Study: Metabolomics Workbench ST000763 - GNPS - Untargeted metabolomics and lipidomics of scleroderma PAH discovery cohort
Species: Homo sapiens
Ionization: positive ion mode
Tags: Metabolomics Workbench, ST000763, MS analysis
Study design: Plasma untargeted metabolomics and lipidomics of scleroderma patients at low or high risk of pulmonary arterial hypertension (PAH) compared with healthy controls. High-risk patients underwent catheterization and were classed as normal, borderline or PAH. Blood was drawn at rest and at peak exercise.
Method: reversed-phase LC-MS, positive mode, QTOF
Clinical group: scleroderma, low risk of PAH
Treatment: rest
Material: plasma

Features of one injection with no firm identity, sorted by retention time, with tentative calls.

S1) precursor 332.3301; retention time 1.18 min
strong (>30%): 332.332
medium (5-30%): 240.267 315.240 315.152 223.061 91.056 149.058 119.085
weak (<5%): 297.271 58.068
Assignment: Ion formula C23H42N+; adduct and structure open.

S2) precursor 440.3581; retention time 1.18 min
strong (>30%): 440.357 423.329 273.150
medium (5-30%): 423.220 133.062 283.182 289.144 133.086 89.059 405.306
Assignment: Ion formula C22H50NO7+; adduct and structure open. This scan alone may not settle the call.

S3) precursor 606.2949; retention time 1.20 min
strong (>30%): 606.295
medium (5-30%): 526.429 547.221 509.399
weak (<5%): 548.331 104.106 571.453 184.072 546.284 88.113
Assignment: Ion formula probably C30H50KNO7P+. This ion alone may not settle the call.

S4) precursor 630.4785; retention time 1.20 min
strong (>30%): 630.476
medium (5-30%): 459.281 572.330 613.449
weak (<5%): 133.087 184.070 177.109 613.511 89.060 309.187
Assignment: C31H68NO11+; most likely C31H64O11 as [M+NH4]+. No structure assigned. Likely class: Organooxygen compounds.
Peak formulas, by exact mass: 630.476: precursor; 613.449: C31H65O11+ loss of NH3; 459.281: C20H43O11+ loss of C11H25N; 309.187: C21H25O2+; 133.087: C6H13O3+; 89.060: C4H9O2+
Structure candidates for C31H64O11 [M+NH4]+, most likely first: CCCCCCCCCCCOCCOCCOCCOCCOCCOCCOCCOCCOCCOCCO 48%; CCCCCC(CCCCC)OCCOCCOCCOCCOCCOCCOCCOCCOCCOCCO 3%; not listed 49%

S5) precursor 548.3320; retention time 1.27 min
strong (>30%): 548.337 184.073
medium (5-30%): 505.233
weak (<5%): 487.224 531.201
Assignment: C27H51NO8P+; most likely C27H50NO8P as [M+H]+. No structure assigned.
Peak formulas, by exact mass: 548.337: precursor; 184.073: C5H15NO4P+

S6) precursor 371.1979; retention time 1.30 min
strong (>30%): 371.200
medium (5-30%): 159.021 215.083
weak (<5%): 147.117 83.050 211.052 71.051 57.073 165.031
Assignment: Likely metal adduct ion.

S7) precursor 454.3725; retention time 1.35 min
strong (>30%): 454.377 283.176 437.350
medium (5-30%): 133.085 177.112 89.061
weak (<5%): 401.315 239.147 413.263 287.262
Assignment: [M+NH4]+ of C23H48O7; a weak lead is CCCCCCCCCCCOCCOCCOCCOCCOCCOCCO or something close to it. Likely class: Organooxygen compounds.
Peak formulas, by exact mass: 454.377: precursor; 437.350: C23H49O7+ loss of NH3; 283.176: C12H27O7+ loss of C11H25N; 177.112: C8H17O4+; 133.085: C6H13O3+; 89.061: C4H9O2+
Structure candidates for C23H48O7 [M+NH4]+, most likely first: CCCCCCCCCCCOCCOCCOCCOCCOCCOCCO 39%; CCCCCCCCCC(C)OCCOCCOCCOCCOCCOCCO (in silico) 3%; not listed 58%

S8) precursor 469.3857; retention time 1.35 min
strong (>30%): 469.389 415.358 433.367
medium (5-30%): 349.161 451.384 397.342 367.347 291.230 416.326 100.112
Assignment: Neutral losses: 2 H2O to 433.367. Low-mass fragments fit 100.112 C6H14N+.

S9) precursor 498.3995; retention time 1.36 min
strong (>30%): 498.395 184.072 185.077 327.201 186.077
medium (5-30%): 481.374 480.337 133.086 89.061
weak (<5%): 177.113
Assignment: Neutral losses: NH3 to 481.374. Low-mass fragments fit 89.061 C4H9O2+.

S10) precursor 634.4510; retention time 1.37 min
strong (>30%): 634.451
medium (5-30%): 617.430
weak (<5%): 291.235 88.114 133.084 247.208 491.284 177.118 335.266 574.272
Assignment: [M+NH4]+ of C33H60O10; best candidate, uncertain: Nonoxynol-9, CCCCCCCCCc1ccc(OCCOCCOCCOCCOCCOCCOCCOCCOCCO)cc1. Likely class: Phenol ethers.
Peak formulas, by exact mass: 634.451: precursor; 617.430: C33H61O10+ loss of NH3; 491.284: C24H43O10+ loss of C9H21N; 247.208: C17H27O+
Structure candidates for C33H60O10 [M+NH4]+, most likely first: Nonoxynol-9, CCCCCCCCCc1ccc(OCCOCCOCCOCCOCCOCCOCCOCCOCCO)cc1 63%; CCC(C)CCC(CC)c1ccc(OCCOCCOCCOCCOCCOCCOCCOCCOCCO)cc1 7%; CCC(C)CC(C)(CC)c1ccc(OCCOCCOCCOCCOCCOCCOCCOCCOCCO)cc1 6%; CCCCCCC(C)(C)c1ccc(OCCOCCOCCOCCOCCOCCOCCOCCOCCO)cc1 4%; not listed 20%

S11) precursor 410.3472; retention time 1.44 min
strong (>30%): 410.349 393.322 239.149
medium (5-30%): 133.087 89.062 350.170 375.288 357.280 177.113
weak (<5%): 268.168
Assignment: C21H48NO6+; most likely C21H44O6 as [M+NH4]+. No structure assigned. Likely class: Organooxygen compounds. This scan alone may not settle the call.
Peak formulas, by exact mass: 410.349: precursor; 393.322: C21H45O6+ loss of NH3; 239.149: C10H23O6+ loss of C11H25N
Structure candidates for C21H44O6 [M+NH4]+, most likely first: 2-[2-[2-[2-(2-undecoxyethoxy)ethoxy]ethoxy]ethoxy]ethanol, CCCCCCCCCCCOCCOCCOCCOCCOCCO 40%; CCCCCCCCCC(C)OCCOCCOCCOCCOCCO 14%; CCCCCCCC(C)CCOCCOCCOCCOCCOCCO 6%; not listed 40%

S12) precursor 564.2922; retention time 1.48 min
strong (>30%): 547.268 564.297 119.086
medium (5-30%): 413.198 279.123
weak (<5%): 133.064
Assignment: Ion formula probably C33H42NO7+.
Peak formulas, by exact mass: 564.297: precursor; 547.268: C33H39O7+ loss of NH3; 413.198: C24H29O6+ loss of C9H13NO; 279.123: C15H19O5+; 133.064: C9H9O+; 119.086: C9H11+

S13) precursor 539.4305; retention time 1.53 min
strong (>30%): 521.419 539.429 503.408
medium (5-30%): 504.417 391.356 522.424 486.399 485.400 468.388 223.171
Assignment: C32H59O6+; most likely C32H58O6 as [M+H]+. No structure assigned.
Peak formulas, by exact mass: 539.429: precursor; 521.419: C32H57O5+ loss of H2O; 504.417: C32H56O4+•; 503.408: C32H55O4+ loss of 2 H2O; 485.400: C32H53O3+ loss of 3 H2O; 391.356: C26H47O2+ loss of C6H12O4; 223.171: C14H23O2+
Structure candidates for C32H58O6 [M+H]+, most likely first: 13,20-dioxodotriacontanedioic acid, O=C(O)CCCCCCCCCCCC(=O)CCCCCCC(=O)CCCCCCCCCCCC(=O)O 11%; not listed 89%

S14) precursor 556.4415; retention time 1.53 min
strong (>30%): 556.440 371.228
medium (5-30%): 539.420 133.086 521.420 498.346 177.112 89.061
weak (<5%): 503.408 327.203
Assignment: [M+NH4]+ of C28H58O9; a weak lead is Octaethylene glycol monododecyl ether, CCCCCCCCCCCCOCCOCCOCCOCCOCCOCCOCCOCCO or something close to it. Likely class: Organooxygen compounds.
Peak formulas, by exact mass: 556.440: precursor; 539.420: C28H59O9+ loss of NH3; 371.228: C16H35O9+ loss of C12H27N; 327.203: C14H31O8+; 177.112: C8H17O4+; 133.086: C6H13O3+; 89.061: C4H9O2+
Structure candidates for C28H58O9 [M+NH4]+, most likely first: Octaethylene glycol monododecyl ether, CCCCCCCCCCCCOCCOCCOCCOCCOCCOCCOCCOCCO 60%; CCCCCCCCCCC(C)OCCOCCOCCOCCOCCOCCOCCOCCO (in silico) 3%; not listed 37%

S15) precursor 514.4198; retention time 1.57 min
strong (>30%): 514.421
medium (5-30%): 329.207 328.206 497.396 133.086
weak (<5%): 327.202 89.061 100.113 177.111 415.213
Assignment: Neutral losses: NH3 to 497.396. Low-mass fragments fit 100.113 C6H14N+, 89.061 C4H9O2+.

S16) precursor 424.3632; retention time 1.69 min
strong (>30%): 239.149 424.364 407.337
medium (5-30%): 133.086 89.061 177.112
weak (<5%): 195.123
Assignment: Likely Laureth-5, CCCCCCCCCCCCOCCOCCOCCOCCOCCO or a close isomer (C22H46O6, [M+NH4]+).
Peak formulas, by exact mass: 424.364: precursor; 407.337: C22H47O6+ loss of NH3; 239.149: C10H23O6+ loss of C12H27N; 195.123: C8H19O5+
Structure candidates for C22H46O6 [M+NH4]+, most likely first: Laureth-5, CCCCCCCCCCCCOCCOCCOCCOCCOCCO 78%; CCCCCCCCCCC(C)OCCOCCOCCOCCOCCO 4%; not listed 18%

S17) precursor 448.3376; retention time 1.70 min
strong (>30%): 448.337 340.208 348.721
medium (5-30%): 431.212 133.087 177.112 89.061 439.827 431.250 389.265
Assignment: Neutral losses: C3H9N to 389.265. Low-mass fragments fit 133.087 C6H13O3+, 89.061 C4H9O2+.

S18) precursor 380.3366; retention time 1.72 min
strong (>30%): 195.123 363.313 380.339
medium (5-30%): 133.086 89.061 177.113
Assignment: Likely 3,6,9,12-Tetraoxatetracosan-1-ol, CCCCCCCCCCCCOCCOCCOCCOCCO or a close isomer (C20H42O5, [M+NH4]+). Likely class: Organooxygen compounds.
Peak formulas, by exact mass: 380.339: precursor; 363.313: C20H43O5+ loss of NH3; 195.123: C8H19O5+ loss of C12H27N
Structure candidates for C20H42O5 [M+NH4]+, most likely first: 3,6,9,12-Tetraoxatetracosan-1-ol, CCCCCCCCCCCCOCCOCCOCCOCCO 79%; 2-[2-[2-[2-(3-methylundecoxy)ethoxy]ethoxy]ethoxy]ethanol, CCCCCCCCC(C)CCOCCOCCOCCOCCO 4%; not listed 17%

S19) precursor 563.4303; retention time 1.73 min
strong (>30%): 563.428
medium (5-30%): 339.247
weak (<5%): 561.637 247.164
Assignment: Ion formula probably C32H60NaO6+. This ion alone may not settle the call.

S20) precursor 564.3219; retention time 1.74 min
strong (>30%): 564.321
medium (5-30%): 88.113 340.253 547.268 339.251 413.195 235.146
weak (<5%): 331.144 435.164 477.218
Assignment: Low-mass fragments fit 88.113 C5H14N+.

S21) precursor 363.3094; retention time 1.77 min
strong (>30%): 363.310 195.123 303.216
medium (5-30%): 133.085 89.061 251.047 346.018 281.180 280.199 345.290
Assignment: C20H43O5+; most likely C20H42O5 as [M+H]+. No structure assigned.

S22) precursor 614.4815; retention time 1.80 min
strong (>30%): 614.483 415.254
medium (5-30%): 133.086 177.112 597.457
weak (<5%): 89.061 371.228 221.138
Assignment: C31H68NO10+; most likely C31H64O10 as [M+NH4]+. No structure assigned.
Peak formulas, by exact mass: 614.483: precursor; 597.457: C31H65O10+ loss of NH3; 415.254: C18H39O10+ loss of C13H29N; 371.228: C16H35O9+; 221.138: C10H21O5+; 177.112: C8H17O4+; 133.086: C6H13O3+; 89.061: C4H9O2+
Structure candidates for C31H64O10 [M+NH4]+, most likely first: CCCCCCCCCCCCCOCCOCCOCCOCCOCCOCCOCCOCCOCCO 5%; CCCCCCCC(CCCCC)OCCOCCOCCOCCOCCOCCOCCOCCOCCO 5%; CCCCCCCCCCCC(C)OCCOCCOCCOCCOCCOCCOCCOCCOCCO (in silico) 3%; not listed 87%

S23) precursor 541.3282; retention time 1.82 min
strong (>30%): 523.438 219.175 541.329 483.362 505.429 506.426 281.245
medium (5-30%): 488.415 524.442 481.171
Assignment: Unknown.

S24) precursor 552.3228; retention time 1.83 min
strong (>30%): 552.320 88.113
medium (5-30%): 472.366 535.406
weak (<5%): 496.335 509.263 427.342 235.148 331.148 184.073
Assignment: Neutral losses: SO3 to 472.366. Low-mass fragments fit 88.113 C5H14N+.

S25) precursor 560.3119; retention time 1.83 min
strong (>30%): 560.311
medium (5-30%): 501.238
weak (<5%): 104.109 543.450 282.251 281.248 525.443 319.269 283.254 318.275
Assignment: Likely the lipid LPC 18:1 (C26H52NO7P, [M+K]+).
Peak formulas, by exact mass: 560.311: precursor; 501.238: C23H43KO7P+ loss of C3H9N; 281.248: C18H33O2+

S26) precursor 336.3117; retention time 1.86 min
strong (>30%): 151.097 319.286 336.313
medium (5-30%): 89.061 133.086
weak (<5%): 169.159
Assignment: Likely Triethylene Glycol Monododecyl Ether, CCCCCCCCCCCCOCCOCCOCCO or a close isomer (C18H38O4, [M+NH4]+). Likely class: Organooxygen compounds.
Peak formulas, by exact mass: 336.313: precursor; 319.286: C18H39O4+ loss of NH3; 169.159: C11H21O+ loss of C7H21NO3; 151.097: C6H15O4+ loss of C12H27N
Structure candidates for C18H38O4 [M+NH4]+, most likely first: Triethylene Glycol Monododecyl Ether, CCCCCCCCCCCCOCCOCCOCCO 70%; 2-[2-[2-(10-methylundecoxy)ethoxy]ethoxy]ethanol, CC(C)CCCCCCCCCOCCOCCOCCO 6%; 2-[2-[2-(3-methylundecoxy)ethoxy]ethoxy]ethanol, CCCCCCCCC(C)CCOCCOCCOCCO 5%; 2-[2-[2-(9-methylundecoxy)ethoxy]ethoxy]ethanol, CCC(C)CCCCCCCCOCCOCCOCCO 4%; 2-[2-[2-(5-methylundecoxy)ethoxy]ethoxy]ethanol, CCCCCCC(C)CCCCOCCOCCOCCO 3%; not listed 12%

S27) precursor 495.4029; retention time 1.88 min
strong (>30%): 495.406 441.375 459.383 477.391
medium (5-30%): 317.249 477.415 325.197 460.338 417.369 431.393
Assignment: Ion formula C30H55O5+; adduct and structure open. This scan alone may not settle the call.

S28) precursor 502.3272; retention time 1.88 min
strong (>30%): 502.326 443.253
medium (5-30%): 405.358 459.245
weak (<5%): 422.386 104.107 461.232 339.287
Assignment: Likely the lipid LPC O-16:1 (C24H50NO6P, [M+Na]+).
Peak formulas, by exact mass: 502.326: precursor; 443.253: C21H41NaO6P+ loss of C3H9N; 339.287: C19H40NaO3+ loss of C5H10NO3P; 104.107: C5H14NO+

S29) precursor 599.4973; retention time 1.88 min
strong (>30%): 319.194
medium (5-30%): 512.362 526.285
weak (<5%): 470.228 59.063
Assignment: Ion formula probably C34H67N2O6+. This ion alone may not settle the call.

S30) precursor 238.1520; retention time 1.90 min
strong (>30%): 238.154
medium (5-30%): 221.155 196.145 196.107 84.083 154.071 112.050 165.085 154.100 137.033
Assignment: Not annotated.
